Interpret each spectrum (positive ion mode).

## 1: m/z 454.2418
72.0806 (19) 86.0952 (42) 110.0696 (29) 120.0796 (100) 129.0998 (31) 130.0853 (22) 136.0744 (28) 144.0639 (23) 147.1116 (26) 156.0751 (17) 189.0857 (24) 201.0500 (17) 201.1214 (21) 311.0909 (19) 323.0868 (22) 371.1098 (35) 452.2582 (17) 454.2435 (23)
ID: By mass alone: 86.0952 C5H12N+, 72.0806 C4H10N+. Often a marker: 86.0952 (leucine or isoleucine immonium); isomers are possible. Formula: undetermined. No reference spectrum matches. Retention time: 214 s.

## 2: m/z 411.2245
86.0955 (4)(C5H12N+) 107.0480 (18)(C7H7O+) 108.0800 (6)(C7H10N+) 110.0703 (2) 120.0793 (12)(C8H10N+) 122.0958 (2) 136.0737 (5)(C8H10NO+) 138.0896 (72)(C8H12NO+) 139.0926 (7) 150.0905 (3) 168.1002 (27)(C9H14NO2+) 169.1025 (4) 180.0999 (100)(C10H14NO2+) 181.1031 (13) 182.1152 (8)(C10H16NO2+) 214.1217 (6)(C14H16NO+) 274.1411 (30)(C16H20NO3+) 275.1453 (4)
ID: Likely formula C24H30N2O4 ([M+H]+, ion C24H31N2O4+). This scan alone may not settle the call. (p = 0.77). Retention time: 215 s.

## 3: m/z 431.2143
86.0960 (43)(C5H12N+) 120.0793 (17)(C8H10N+) 129.1007 (16)(C6H13N2O+) 130.0845 (21)(C6H12NO2+) 136.0742 (100)(C8H10NO+) 137.0576 (16)(C8H9O2+) 147.1111 (27)(C6H15N2O2+) 187.1058 (36)(C8H15N2O3+) 215.1003 (35)(C9H15N2O4+) 236.1255 (26)(C13H18NO3+) 249.1575 (15)(C14H21N2O2+) 250.1420 (21)(C14H20NO3+) 251.0995 (17)(C12H15N2O4+) 253.1521 (14)(C13H21N2O3+) 260.1936 (19) 279.0955 (50)(C13H15N2O5+) 328.1838 (14) 378.1626 (21)
ID: Likely formula C23H30N2O6 ([M+H]+, ion C23H31N2O6+). This scan alone may not settle the call. (p = 0.81). Retention time: 216 s.
Ranked candidates for C23H30N2O6 [M+H]+: COc1cc(CCC(=O)NCCCCNC(=O)CCc2ccc(O)c(O)c2)ccc1O (in silico) (0.16) | not listed (0.84)

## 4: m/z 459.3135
86.0957 (100)(C5H12N+) 110.0704 (22)(C5H8N3+) 116.0693 (31)(C5H10NO2+) 120.0792 (40)(C8H10N+) 136.0371 (65) 136.0761 (19)(C8H10NO+) 159.0889 (42)(C10H11N2+) 180.0995 (19) 187.1053 (18)(C8H15N2O3+) 187.1411 (39)(C9H19N2O2+) 197.1255 (18)(C10H17N2O2+) 199.1770 (72) 215.1365 (32)(C10H19N2O3+) 227.1740 (42)(C12H23N2O2+) 233.1473 (61)(C10H21N2O4+) 243.1299 (17) 265.1556 (17) 328.2188 (21)(C16H30N3O4+)
ID: Likely formula C22H42N4O6 ([M+H]+, ion C22H43N4O6+). This scan alone may not settle the call. (p = 0.88). Retention time: 224 s.

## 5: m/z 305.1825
83.0848 (4)(C6H11+) 91.0534 (5)(C7H7+) 95.0480 (4)(C6H7O+) 110.0699 (5) 120.0794 (12)(C8H10N+) 121.0639 (7)(C8H9O+) 121.0857 (8)(C5H13O3+) 124.0749 (8)(C7H10NO+) 126.0890 (5)(C7H12NO+) 136.1082 (4) 138.0896 (12)(C8H12NO+) 144.1367 (17)(C8H18NO+) 154.1208 (4) 162.0893 (4)(C10H12NO+) 166.0789 (3) 180.0993 (100)(C10H14NO2+) 181.1032 (13) 240.1391 (5)(C16H18NO+)
ID: Ion formula probably C17H25N2O3+. This scan alone may not settle the call. (p = 0.75). Retention time: 225 s.

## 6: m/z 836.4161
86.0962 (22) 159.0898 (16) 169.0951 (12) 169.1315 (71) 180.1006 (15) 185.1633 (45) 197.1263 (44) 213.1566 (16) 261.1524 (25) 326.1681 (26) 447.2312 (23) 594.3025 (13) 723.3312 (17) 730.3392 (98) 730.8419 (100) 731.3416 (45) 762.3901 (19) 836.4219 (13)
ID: By mass alone: 86.0962 C5H12N+. Often a marker: 86.0962 (leucine or isoleucine immonium); isomers are possible. Formula: undetermined. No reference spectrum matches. Retention time: 225 s.

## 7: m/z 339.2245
105.0679 (7)(C8H9+) 107.0476 (11)(C7H7O+) 110.0701 (10) 119.0840 (7)(C9H11+) 130.0627 (8)(C9H8N+) 133.0997 (10)(C10H13+) 136.0733 (20)(C8H10NO+) 137.0599 (8)(C8H9O2+) 147.1144 (8)(C11H15+) 164.0684 (59)(C9H10NO2+) 181.0946 (22)(C9H13N2O2+) 182.0779 (7) 275.2068 (11) 303.2035 (33)(C18H27N2O2+) 321.2143 (85)(C18H29N2O3+) 322.2155 (8) 323.1575 (13) 339.2246 (100)(C18H31N2O4+ precursor)
ID: Ion formula probably C18H31N2O4+. This scan alone may not settle the call. (p = 0.84). Retention time: 227 s.

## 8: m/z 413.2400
86.0955 (9)(C5H12N+) 107.0483 (18)(C7H7O+) 120.0796 (17)(C8H10N+) 122.0951 (27)(C8H12N+) 137.0579 (29)(C8H9O2+) 149.0577 (8)(C9H9O2+) 164.1053 (10)(C10H14NO+) 182.1155 (100)(C10H16NO2+) 183.1181 (14) 220.1309 (36)(C13H18NO2+) 237.1564 (17)(C13H21N2O2+) 247.1780 (29)(C15H23N2O+) 250.1404 (36)(C14H20NO3+) 251.1727 (8)(C14H23N2O2+) 267.1670 (25)(C14H23N2O3+) 289.1874 (8)(C17H25N2O2+) 307.1985 (16)(C17H27N2O3+) 411.2344 (10)
ID: Ion formula probably C24H33N2O4+. This scan alone may not settle the call. (p = 0.68). Retention time: 229 s.

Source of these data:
Organism: Mus musculus
MS platform: maXis
Preparation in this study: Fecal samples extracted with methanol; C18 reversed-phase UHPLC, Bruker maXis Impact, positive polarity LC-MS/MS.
Extract: methanol
Material: feces
Method: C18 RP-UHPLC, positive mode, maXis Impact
Dataset: SEED Mouse Fecal
